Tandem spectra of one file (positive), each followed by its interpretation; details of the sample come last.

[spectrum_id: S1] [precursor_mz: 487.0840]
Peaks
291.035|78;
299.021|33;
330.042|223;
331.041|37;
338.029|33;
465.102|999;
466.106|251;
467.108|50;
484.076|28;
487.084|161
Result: Ion formula C21H20NaO12+; adduct and structure open. A better scan would help confirm this. Some main peaks are unassigned, so the spectrum may be mixed.

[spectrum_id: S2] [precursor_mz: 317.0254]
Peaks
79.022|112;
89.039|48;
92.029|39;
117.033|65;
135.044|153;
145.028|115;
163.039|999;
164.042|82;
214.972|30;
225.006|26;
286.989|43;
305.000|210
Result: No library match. Formula candidates: C11H13N2O5S2+ 0.42.

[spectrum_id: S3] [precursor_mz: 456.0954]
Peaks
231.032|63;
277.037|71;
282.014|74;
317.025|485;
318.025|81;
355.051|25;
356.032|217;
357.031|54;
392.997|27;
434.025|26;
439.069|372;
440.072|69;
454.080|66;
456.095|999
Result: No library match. Formula: undetermined. Mass differences fit NH3 to 439.069.

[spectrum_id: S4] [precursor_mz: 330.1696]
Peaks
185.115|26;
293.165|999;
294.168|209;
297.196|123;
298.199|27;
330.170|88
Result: Ion formula C19H24NO4+; adduct and structure open. A better scan would help confirm this.

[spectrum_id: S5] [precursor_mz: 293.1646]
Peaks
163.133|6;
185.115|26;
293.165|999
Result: Ion formula C19H21N2O+; adduct and structure open. A better scan would help confirm this.

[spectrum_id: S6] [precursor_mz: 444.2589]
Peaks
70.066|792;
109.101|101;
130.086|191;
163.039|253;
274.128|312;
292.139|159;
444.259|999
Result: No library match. Formula: undetermined. Low-mass fragments fit 130.086 C6H12NO2+, 109.101 C8H13+.

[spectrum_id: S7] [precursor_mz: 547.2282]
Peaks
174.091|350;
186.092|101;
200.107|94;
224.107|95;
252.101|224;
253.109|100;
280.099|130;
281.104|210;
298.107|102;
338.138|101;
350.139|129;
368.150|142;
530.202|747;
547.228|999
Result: Tentative composition C27H35N2O10+. Estimated probability 0.78.

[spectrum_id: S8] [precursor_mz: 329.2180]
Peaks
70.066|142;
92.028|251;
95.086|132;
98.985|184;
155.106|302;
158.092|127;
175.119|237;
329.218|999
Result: Tentative composition C15H29N4O4+. Class: Carboxylic acids and derivatives. Estimated probability 0.88.
Ranked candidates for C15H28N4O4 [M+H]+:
CC(=O)CCCCCCC(=O)NC(CCCN=C(N)N)C(=O)O, p=8%
N=C(N)NCCCC(NC(=O)CCCCCCCC=O)C(=O)O (in silico), p=4%
something else, p=88%

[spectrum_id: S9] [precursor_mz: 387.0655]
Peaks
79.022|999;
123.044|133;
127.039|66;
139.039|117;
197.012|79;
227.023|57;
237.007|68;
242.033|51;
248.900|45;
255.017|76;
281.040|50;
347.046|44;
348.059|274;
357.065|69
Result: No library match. Formula: undetermined. Low-mass fragments fit 139.039 C7H7O3+, 127.039 C6H7O3+, 123.044 C7H7O2+.

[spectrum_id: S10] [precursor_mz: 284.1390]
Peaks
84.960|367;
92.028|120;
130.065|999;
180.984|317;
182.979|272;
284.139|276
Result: Ion formula C16H18N3O2+; adduct and structure open.

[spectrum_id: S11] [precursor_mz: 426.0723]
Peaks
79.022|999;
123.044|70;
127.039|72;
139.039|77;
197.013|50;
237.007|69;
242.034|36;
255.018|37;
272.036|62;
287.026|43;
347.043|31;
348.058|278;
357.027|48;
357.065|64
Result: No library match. Formula: undetermined. Low-mass fragments fit 139.039 C7H7O3+, 127.039 C6H7O3+, 123.044 C7H7O2+.

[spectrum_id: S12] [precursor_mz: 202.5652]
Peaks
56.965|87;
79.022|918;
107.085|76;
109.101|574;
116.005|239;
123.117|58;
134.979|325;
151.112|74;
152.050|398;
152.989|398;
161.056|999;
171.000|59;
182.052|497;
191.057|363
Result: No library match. Formula: undetermined.

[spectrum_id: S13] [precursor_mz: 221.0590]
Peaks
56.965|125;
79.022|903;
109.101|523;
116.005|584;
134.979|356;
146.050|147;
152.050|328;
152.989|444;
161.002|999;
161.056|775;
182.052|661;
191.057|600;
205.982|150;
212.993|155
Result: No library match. Formula: undetermined. Low-mass fragments fit 109.101 C8H13+.

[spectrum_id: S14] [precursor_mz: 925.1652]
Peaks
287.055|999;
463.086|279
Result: Tentative composition C42H37O24+. Estimated probability 0.60.

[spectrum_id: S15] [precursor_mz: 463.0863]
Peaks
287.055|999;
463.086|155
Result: Tentative composition C21H19O12+. Class: Flavonoids. A better scan would help confirm this. Estimated probability 0.77.
Ranked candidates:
Scutellarein-7-glucuronide, O=C(O)C1OC(Oc2cc3oc(-c4ccc(O)cc4)cc(=O)c3c(O)c2O)C(O)C(O)C1O as [M+H]+, p=11%
O=C(O)C1OC(Oc2cc3c(O)cc(O)cc3[o+]c2-c2ccc(O)c(O)c2)C(O)C(O)C1O as [M]+, p=4%
Luteolin 7-glucuronide, O=C(O)C1OC(Oc2cc(O)c3c(=O)cc(-c4ccc(O)c(O)c4)oc3c2)C(O)C(O)C1O as [M+H]+, p=3%
O=C(O)C1OC(Oc2cc(O)c3c(=O)cc(-c4cccc(O)c4O)oc3c2)C(O)C(O)C1O as [M+H]+, p=3%
something else, p=79%

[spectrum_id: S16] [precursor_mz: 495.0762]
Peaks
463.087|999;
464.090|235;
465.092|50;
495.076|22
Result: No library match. Formula candidates: C21H19O14+ 0.74.

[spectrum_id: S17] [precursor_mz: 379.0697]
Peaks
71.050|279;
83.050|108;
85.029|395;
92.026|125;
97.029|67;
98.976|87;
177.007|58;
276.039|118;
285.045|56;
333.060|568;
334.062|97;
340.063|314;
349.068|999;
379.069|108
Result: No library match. Formula: undetermined. Low-mass fragments fit 97.029 C5H5O2+, 85.029 C4H5O2+, 83.050 C5H7O+.

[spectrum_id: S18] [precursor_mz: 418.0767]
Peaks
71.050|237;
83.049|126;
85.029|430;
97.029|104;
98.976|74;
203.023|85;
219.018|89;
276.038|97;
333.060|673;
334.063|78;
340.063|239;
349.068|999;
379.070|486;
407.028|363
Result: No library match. Formula: undetermined. Low-mass fragments fit 97.029 C5H5O2+, 85.029 C4H5O2+, 83.049 C5H7O+.

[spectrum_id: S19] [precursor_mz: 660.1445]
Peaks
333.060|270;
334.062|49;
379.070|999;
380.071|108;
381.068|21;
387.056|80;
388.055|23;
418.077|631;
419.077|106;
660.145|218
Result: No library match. Formula candidates: C28H32NNaO14P+ 0.21.

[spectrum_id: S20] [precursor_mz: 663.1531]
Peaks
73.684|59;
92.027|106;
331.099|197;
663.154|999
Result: Tentative composition C28H32NaO17+. Class: Flavonoids. Estimated probability 0.82.
Ranked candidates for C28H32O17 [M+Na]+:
Patuletin 3-O-robinobioside, COc1c(O)cc2oc(-c3ccc(O)c(O)c3)c(OC3OC(COC4OC(C)C(O)C(O)C4O)C(O)C(O)C3O)c(=O)c2c1O, p=8%
COc1c(O)cc(-c2oc3cc(O)cc(O)c3c(=O)c2OC2OC(COC3OC(C)C(O)C(O)C3O)C(O)C(O)C2O)cc1O, p=6%
COc1c(O)cc(O)c2c(=O)c(OC3OC(COC4OC(C)C(O)C(O)C4O)C(O)C(O)C3O)c(-c3ccc(O)c(O)c3)oc12, p=4%
Haploside F, COc1cc(-c2oc3c(O)c(OC4OC(CO)C(O)C(O)C4OC4OC(C)C(O)C(O)C4O)cc(O)c3c(=O)c2O)ccc1O, p=4%
something else, p=78%

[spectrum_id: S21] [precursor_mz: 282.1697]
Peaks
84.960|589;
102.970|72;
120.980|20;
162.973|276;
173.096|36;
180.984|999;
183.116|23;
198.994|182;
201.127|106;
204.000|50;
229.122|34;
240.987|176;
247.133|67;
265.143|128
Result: Tentative composition C15H24NO4+. This spectrum alone may not be enough to confirm it. Some main peaks are unassigned, so the spectrum may be mixed.

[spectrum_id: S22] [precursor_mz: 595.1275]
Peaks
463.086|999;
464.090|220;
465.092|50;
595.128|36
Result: Tentative composition C26H27O16+. A better scan would help confirm this. Estimated probability 0.76.

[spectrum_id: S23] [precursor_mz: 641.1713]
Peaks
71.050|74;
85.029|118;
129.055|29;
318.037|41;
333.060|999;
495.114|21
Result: [M+H]+ of C28H32O17; probably laricitrin 3-O-rutinoside, COc1cc(-c2oc3cc(O)cc(O)c3c(=O)c2OC2OC(COC3OC(C)C(O)C(O)C3O)C(O)C(O)C2O)cc(O)c1O or a near isomer. Class: Flavonoids. Estimated probability 0.83.

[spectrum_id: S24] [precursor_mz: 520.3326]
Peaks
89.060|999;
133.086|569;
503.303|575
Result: C22H46O12, seen as [M+NH4]+; assigned to undecaethylene glycol, OCCOCCOCCOCCOCCOCCOCCOCCOCCOCCOCCO. Class: Organooxygen compounds. Estimated probability 0.93.
Ranked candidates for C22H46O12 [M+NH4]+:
undecaethylene glycol, OCCOCCOCCOCCOCCOCCOCCOCCOCCOCCOCCO, p=93%
something else, p=7%

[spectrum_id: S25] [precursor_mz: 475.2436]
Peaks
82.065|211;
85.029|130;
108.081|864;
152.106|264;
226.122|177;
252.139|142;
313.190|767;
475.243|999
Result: Tentative composition C25H35N2O7+. Estimated probability 0.78.

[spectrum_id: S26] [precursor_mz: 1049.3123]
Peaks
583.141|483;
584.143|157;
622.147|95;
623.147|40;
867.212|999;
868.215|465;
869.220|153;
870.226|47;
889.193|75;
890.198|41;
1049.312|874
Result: Ion formula C48H57O26+; adduct and structure open. A better scan would help confirm this.

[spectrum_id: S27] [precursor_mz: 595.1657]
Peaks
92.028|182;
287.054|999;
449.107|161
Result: [M]+ of C27H31O15; a weak lead is Cyanidin-3-O-rutinoside, CC1OC(OCC2OC(Oc3cc4c(O)cc(O)cc4[o+]c3-c3ccc(O)c(O)c3)C(O)C(O)C2O)C(O)C(O)C1O or something close to it. Class: Flavonoids. Estimated probability 0.54.
Ranked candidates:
Cyanidin-3-O-rutinoside, CC1OC(OCC2OC(Oc3cc4c(O)cc(O)cc4[o+]c3-c3ccc(O)c(O)c3)C(O)C(O)C2O)C(O)C(O)C1O as [M]+, p=48%
kaempferol-3-O-rutinoside, CC1OC(OCC2OC(Oc3c(-c4ccc(O)cc4)oc4cc(O)cc(O)c4c3=O)C(O)C(O)C2O)C(O)C(O)C1O as [M+H]+, p=8%
something else, p=44%

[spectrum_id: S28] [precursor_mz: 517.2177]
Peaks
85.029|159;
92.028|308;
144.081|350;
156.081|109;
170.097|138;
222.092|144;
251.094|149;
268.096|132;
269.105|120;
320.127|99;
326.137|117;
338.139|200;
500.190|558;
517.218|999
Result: [M+H]+ of C26H32N2O9; probably Strictosidinic acid, C=CC1C(OC2OC(CO)C(O)C(O)C2O)OC=C(C(=O)O)C1CC1NCCc2c1[nH]c1ccccc21 or a near isomer. Estimated probability 0.83.
Ranked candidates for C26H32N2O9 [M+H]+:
Strictosidinic acid, C=CC1C(OC2OC(CO)C(O)C(O)C2O)OC=C(C(=O)O)C1CC1NCCc2c1[nH]c1ccccc21, p=83%
something else, p=17%

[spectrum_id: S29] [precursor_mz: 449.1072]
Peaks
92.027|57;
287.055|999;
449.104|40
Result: Ion formula C21H21O11+; adduct and structure open. Estimated probability 0.99.
